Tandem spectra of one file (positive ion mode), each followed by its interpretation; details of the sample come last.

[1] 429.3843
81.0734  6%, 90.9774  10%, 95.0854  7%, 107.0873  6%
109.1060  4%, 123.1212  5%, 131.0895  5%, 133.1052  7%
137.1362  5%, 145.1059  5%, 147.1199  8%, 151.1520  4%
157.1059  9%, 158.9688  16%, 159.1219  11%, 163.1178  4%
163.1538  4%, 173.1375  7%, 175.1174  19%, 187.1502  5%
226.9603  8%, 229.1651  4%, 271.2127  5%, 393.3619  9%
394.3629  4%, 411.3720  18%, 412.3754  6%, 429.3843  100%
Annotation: Precursor loses H2O to 411.3720, 2 H2O to 393.3619. Small ions: 163.1538 C6H19N4O+, 107.0873 C8H11+. RT = 564 s

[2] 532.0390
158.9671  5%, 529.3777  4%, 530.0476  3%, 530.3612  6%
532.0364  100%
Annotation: Likely inorganic or metal-containing ion. A better scan would help confirm this. RT = 575 s

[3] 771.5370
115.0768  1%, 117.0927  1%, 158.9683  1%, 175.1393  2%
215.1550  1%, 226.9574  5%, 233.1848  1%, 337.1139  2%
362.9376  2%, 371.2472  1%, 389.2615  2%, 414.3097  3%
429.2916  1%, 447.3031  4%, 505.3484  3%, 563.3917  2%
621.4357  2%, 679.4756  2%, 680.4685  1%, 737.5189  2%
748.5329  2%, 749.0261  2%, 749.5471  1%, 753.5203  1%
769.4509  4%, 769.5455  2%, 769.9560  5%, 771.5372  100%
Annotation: Precursor loses H2O to 753.5203, C3H9NO2 to 680.4685. RT = 582 s

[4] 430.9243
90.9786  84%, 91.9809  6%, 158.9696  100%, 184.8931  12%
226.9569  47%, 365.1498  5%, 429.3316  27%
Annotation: Likely inorganic or metal-containing ion. RT = 596 s

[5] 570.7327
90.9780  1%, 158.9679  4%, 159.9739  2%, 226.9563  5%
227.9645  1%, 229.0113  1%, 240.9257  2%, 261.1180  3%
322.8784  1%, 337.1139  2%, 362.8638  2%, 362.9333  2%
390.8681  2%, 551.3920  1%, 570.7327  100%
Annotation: Likely inorganic or metal-containing ion. A better scan would help confirm this. RT = 597 s

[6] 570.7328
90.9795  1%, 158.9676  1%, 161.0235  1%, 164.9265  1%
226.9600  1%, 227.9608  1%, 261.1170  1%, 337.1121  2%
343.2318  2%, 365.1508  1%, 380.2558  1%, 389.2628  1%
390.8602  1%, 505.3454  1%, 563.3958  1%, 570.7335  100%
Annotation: Likely inorganic or metal-containing ion. RT = 598 s

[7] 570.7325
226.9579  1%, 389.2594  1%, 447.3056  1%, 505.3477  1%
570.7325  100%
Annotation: Likely inorganic or metal-containing ion. A better scan would help confirm this. RT = 601 s

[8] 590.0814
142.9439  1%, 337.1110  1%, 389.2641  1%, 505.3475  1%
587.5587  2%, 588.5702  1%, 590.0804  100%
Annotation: Likely inorganic or metal-containing ion. A better scan would help confirm this. RT = 611 s

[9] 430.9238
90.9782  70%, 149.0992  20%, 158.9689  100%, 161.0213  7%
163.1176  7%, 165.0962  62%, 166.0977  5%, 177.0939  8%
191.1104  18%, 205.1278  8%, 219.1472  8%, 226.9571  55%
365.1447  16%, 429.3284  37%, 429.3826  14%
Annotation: Likely inorganic or metal-containing ion. RT = 614 s

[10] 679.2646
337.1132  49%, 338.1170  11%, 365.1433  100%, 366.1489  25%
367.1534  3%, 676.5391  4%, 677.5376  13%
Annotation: No confident match or formula. RT = 628 s

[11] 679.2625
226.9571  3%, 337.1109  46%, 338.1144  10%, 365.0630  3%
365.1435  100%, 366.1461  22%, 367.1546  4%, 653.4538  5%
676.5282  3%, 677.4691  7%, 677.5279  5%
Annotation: Ranked ion formulas (unconfirmed): C33H43O15+ (score 0.40, explains 60%). RT = 637 s

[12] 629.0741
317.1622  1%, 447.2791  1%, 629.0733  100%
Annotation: Likely inorganic or metal-containing ion. A better scan would help confirm this. RT = 642 s

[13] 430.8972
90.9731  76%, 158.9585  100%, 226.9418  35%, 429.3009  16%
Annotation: Likely inorganic or metal-containing ion. RT = 646 s

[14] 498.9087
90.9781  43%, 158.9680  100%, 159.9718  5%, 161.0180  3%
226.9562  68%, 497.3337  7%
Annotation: Likely inorganic or metal-containing ion. RT = 659 s

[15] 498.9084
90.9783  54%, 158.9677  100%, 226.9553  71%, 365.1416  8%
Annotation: Reads as salt cluster ion (C7H3O10F6Na6+). RT = 660 s

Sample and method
Species: Homo sapiens
Mass spectrometer: impact
Run details: extract: methanol-water (1:1); method: C18 reverse phase, positive ESI, Bruker Maxis Impact; material: feces; clinical group: healthy
Title: SEED Grants - - Fecal
